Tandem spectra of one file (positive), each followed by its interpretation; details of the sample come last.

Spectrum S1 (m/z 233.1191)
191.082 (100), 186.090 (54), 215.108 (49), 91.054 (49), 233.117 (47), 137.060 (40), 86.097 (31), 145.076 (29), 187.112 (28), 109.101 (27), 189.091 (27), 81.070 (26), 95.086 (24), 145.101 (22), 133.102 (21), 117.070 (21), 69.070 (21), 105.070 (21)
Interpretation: Precursor loses H2O to 215.108. Fragments with one fitting formula: 145.101 C11H13+, 133.102 C10H13+, 117.070 C9H9+, 109.101 C8H13+, 105.070 C8H9+, 95.086 C7H11+, 91.054 C7H7+, 81.070 C6H9+, 69.070 C5H9+. tR 20 s.

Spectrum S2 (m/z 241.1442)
181.086 (100, C10H13O3+), 95.086 (71, C7H11+), 130.050 (65), 93.070 (52, C7H9+), 177.091 (46, C11H13O2+), 163.076 (39, C10H11O2+), 91.054 (39, C7H7+), 223.133 (38, C13H19O3+), 119.086 (38, C9H11+), 121.101 (37, C9H13+), 69.070 (36, C5H9+), 81.070 (36, C6H9+), 107.086 (35, C8H11+), 57.070 (35, C4H9+), 223.097 (35), 205.123 (34, C13H17O2+), 109.101 (33, C8H13+), 83.086 (32, C6H11+)
Interpretation: Likely formula C13H20O4 ([M+H]+, ion C13H21O4+). Estimated probability 0.77. tR 25 s.

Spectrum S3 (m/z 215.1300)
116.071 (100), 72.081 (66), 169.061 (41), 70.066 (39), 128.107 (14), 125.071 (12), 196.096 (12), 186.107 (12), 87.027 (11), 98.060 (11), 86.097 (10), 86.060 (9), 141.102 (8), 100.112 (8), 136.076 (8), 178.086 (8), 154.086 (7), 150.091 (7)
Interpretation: Fragments with one fitting formula: 100.112 C6H14N+, 86.097 C5H12N+, 72.081 C4H10N+, 70.066 C4H8N+. tR 32 s.

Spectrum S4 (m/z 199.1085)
128.107 (100, C7H14NO+), 140.071 (90, C7H10NO2+), 157.097 (40, C7H13N2O2+), 199.108 (24, C9H15N2O3+ precursor), 125.024 (16, C6H5O3+), 139.087 (16, C7H11N2O+), 163.087 (9, C9H11N2O+), 181.098 (8, C9H13N2O2+), 136.074 (7), 171.088 (6), 182.081 (5, C9H12NO3+), 100.076 (5, C5H10NO+), 121.076 (5, C7H9N2+), 154.086 (4, C8H12NO2+), 135.081 (4), 140.047 (4), 135.092 (4), 180.102 (3)
Interpretation: Composition C9H15N2O3+; not identified further. This scan alone may not settle the call. Estimated probability 0.95. tR 33 s.

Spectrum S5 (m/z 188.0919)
128.097 (100), 126.092 (86, C7H12NO+), 142.086 (77, C7H12NO2+), 127.095 (67), 170.118 (63), 100.076 (60, C5H10NO+), 142.032 (50), 70.066 (48, C4H8N+), 170.081 (42, C8H12NO3+), 84.081 (40, C5H10N+), 87.044 (36, C4H7O2+), 125.107 (33), 124.076 (31, C7H10NO+), 188.091 (30, C8H14NO4+ precursor), 98.060 (29, C5H8NO+), 86.097 (29, C5H12N+), 85.065 (27, C5H9O+), 86.060 (24, C4H8NO+)
Interpretation: Likely formula C8H13NO4 ([M+H]+, ion C8H14NO4+). Estimated probability 0.78. tR 34 s.
Ranked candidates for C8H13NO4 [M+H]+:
6-acetamido-2-oxohexanoic acid, CC(=O)NCCCCC(=O)C(=O)O, p=0.14
not listed, p=0.86

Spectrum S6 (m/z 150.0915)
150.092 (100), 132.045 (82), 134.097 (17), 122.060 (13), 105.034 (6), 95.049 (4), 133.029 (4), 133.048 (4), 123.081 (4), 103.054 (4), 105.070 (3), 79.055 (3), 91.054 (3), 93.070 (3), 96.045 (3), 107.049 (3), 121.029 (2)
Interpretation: Composition C9H12NO+; not identified further. tR 36 s.

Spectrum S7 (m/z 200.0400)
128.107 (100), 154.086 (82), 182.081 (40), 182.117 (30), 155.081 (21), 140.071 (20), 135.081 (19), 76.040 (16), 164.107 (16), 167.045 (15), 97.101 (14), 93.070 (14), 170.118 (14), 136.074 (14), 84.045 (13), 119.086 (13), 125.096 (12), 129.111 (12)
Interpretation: No annotation. tR 39 s.

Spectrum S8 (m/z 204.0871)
85.029 (100, C4H5O2+), 126.055 (86, C6H8NO2+), 144.066 (85, C6H10NO3+), 100.076 (67, C5H10NO+), 101.023 (62, C4H5O3+), 124.076 (58, C7H10NO+), 86.097 (55, C5H12N+), 187.087 (54), 129.055 (46, C6H9O3+), 98.060 (46, C5H8NO+), 138.055 (42, C7H8NO2+), 158.118 (40), 186.113 (35), 84.045 (35, C4H6NO+), 112.040 (28, C5H6NO2+), 83.049 (25, C5H7O+), 132.045 (25, C8H6NO+), 116.071 (25, C5H10NO2+)
Interpretation: Likely formula C8H13NO5 ([M+H]+, ion C8H14NO5+). Estimated probability 0.82. tR 40 s.

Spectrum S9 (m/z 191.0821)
146.060 (100, C9H8NO+), 191.082 (81, C10H11N2O2+ precursor), 76.040 (49, C2H6NO2+), 150.008 (34), 69.070 (34), 75.027 (28), 145.101 (22), 132.045 (21, C8H6NO+), 131.086 (21), 168.018 (16), 72.081 (16), 144.102 (15), 97.065 (12, C6H9O+), 150.055 (12, C8H8NO2+), 144.066 (10), 83.049 (10, C5H7O+), 70.029 (9, C3H4NO+), 128.107 (8)
Interpretation: Ion formula probably C10H11N2O2+. Estimated probability 0.88. tR 41 s.
Ranked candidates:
Quinoline-3-carboxylic acid, O=C(O)c1cnc2ccccc2c1 as [M+NH4]+, p=0.11
2-(5-hydroxy-2H-indol-3-yl)acetamide, NC(=O)CC1=c2cc(O)ccc2=NC1 as [M+H]+, p=0.05
not listed, p=0.84

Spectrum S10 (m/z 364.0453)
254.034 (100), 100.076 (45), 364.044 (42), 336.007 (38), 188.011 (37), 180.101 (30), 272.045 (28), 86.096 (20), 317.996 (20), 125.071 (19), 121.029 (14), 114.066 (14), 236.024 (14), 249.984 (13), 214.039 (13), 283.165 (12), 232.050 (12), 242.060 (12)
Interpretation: Fragments with one fitting formula: 125.071 C6H9N2O+, 86.096 C5H12N+. tR 41 s.

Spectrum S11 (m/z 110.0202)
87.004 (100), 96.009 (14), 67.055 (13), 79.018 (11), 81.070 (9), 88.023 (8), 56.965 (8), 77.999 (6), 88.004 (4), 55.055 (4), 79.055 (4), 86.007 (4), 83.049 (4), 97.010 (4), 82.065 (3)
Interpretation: Not annotated. tR 41 s.

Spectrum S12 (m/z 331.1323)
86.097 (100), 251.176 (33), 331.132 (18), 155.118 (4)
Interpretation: Precursor loses SO3 to 251.176. Fragments with one fitting formula: 86.097 C5H12N+. Candidate ion formulas, none certain: C14H23N2O5S+, score 0.32. tR 43 s.

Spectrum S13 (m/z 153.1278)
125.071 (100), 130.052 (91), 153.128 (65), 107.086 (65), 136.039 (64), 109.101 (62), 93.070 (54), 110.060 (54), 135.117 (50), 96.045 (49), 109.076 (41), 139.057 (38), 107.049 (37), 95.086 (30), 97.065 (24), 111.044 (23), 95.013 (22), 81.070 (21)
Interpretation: Composition C10H17O+; not identified further. tR 44 s.

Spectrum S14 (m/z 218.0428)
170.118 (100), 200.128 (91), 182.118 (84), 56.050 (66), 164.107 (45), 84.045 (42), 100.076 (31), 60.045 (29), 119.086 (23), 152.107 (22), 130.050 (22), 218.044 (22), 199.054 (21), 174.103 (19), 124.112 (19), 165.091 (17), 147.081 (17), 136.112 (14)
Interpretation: Fragments with one fitting formula: 130.050 C5H8NO3+, 84.045 C4H6NO+, 60.045 C2H6NO+, 56.050 C3H6N+. tR 44 s.

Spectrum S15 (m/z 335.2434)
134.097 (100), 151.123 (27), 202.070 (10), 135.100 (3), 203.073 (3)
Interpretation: Fragments with one fitting formula: 151.123 C9H15N2+, 134.097 C9H12N+. Candidate ion formulas, none certain: C18H31N4O2+, score 0.08. tR 46 s.

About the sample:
Source: Homo sapiens
Mass spectrometer: Q Exactive
Preparation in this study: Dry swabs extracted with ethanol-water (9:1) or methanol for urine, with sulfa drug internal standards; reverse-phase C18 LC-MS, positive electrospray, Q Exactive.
Extract: methanol
Material: urine
Method: C18 positive ESI, Q Exactive
Clinical group: healthy
Dataset: Amerindians UrbanizationGradient
Keywords: feces, urine, skin, urban
